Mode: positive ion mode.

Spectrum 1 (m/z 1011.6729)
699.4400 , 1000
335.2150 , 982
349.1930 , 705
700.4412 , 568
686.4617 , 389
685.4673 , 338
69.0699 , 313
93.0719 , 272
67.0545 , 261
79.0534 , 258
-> Best ion formula, uncertain: C57H96NaO13+. Observed at 191 s.

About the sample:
Organism or sample type: Antarctic bacteria
Acquired on: Agilent QTOF
Data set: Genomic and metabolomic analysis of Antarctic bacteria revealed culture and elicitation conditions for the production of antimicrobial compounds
